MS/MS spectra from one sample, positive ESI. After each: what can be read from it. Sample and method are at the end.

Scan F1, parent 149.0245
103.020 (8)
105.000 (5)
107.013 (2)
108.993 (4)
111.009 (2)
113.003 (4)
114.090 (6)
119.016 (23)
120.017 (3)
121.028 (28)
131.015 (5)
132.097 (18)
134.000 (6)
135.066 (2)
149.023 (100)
Neutral losses: 2 H2O to 113.003. No formula scored well. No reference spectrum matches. RT = 11.9 min CE 9.

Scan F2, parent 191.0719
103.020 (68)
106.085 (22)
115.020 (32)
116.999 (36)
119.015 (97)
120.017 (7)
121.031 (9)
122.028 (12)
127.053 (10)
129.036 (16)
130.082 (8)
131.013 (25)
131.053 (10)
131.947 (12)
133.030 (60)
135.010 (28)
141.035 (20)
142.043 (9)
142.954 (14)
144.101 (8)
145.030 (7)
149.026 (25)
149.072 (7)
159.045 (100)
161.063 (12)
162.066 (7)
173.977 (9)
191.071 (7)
Neutral losses: CH4O to 159.045, C3H6 to 149.026, C4H8 to 135.010. No formula scored well. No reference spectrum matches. RT = 11.9 min CE 13.

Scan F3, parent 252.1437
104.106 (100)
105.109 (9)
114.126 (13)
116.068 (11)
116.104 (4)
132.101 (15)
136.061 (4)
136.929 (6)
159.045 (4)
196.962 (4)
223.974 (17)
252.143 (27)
Small ions: 114.126 C7H16N+, 104.106 C5H14NO+. No formula scored well. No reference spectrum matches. RT = 11.9 min CE 18.

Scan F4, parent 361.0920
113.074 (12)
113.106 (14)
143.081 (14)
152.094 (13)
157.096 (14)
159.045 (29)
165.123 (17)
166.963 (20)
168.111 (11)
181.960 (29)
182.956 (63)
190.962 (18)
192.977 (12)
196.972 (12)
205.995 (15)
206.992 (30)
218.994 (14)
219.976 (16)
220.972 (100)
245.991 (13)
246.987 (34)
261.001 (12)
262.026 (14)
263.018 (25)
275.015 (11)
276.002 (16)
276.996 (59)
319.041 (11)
Small ions: 168.111 C8H14N3O+, 113.106 C6H13N2+. No formula scored well. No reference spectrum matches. RT = 12.0 min CE 26.

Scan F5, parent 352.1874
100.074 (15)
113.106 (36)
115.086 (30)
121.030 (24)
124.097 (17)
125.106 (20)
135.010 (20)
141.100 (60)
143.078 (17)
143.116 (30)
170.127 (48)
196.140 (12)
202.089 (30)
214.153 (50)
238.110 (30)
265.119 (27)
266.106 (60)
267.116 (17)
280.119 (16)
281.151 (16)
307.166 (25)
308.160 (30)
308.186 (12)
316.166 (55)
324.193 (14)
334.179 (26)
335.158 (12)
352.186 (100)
Neutral losses: CO to 324.193, 2 H2O to 316.166, CH3NO to 307.166. Small ions: 170.127 C8H16N3O+, 143.116 C7H15N2O+, 125.106 C7H13N2+, 115.086 C5H11N2O+, 113.106 C6H13N2+, 100.074 C5H10NO+. No formula scored well. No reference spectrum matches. RT = 12.0 min CE 26.

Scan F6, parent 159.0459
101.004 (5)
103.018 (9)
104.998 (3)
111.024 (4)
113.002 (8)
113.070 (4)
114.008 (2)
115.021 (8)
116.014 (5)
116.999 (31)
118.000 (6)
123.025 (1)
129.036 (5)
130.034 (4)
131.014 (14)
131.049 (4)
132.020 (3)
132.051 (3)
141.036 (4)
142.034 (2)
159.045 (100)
Neutral losses: H2O to 141.036, C2H4 to 131.014, CH2O to 129.036, C3H6 to 116.999. Small ions: 113.070 C5H9N2O+. No formula scored well. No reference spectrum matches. RT = 12.0 min CE 10.

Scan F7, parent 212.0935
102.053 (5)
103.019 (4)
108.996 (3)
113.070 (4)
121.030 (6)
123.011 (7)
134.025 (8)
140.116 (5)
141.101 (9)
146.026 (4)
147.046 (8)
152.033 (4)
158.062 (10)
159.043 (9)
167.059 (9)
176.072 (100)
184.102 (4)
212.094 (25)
Tentative composition C7H18NO4S+. (p = 0.56). RT = 12.0 min CE 14.5.
Peak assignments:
- 102.053 C4H8NO2+
- 103.019 C4H7OS+
- 121.030 C4H9O2S+ (loss of C3H9NO2)
- 123.011 C3H7O3S+ (loss of C4H11NO)
- 147.046 C6H11O2S+ (loss of CH7NO2)
- 158.062 C7H12NOS+ (loss of 3 H2O)
- 176.072 C7H14NO2S+ (loss of 2 H2O)
- 212.094 C7H18NO4S+ precursor

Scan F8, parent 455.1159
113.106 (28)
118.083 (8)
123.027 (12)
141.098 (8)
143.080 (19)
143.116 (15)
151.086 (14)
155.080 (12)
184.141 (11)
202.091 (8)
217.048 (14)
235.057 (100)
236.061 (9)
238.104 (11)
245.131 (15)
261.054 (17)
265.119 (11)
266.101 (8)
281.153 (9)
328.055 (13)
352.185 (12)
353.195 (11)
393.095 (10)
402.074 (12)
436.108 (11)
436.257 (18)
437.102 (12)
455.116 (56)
Small ions: 155.080 C7H11N2O2+, 113.106 C6H13N2+. Tentative formulas, best first: C13H23N6O10S+ (54% of fragment height). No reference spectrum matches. RT = 12.0 min CE 34.

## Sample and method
Sample origin: Homo sapiens
Mass spectrometer: Agilent 6550 QTOF
Material: follicular fluid
Method: HILIC positive mode
Clinical group: unexplained infertility
Sample: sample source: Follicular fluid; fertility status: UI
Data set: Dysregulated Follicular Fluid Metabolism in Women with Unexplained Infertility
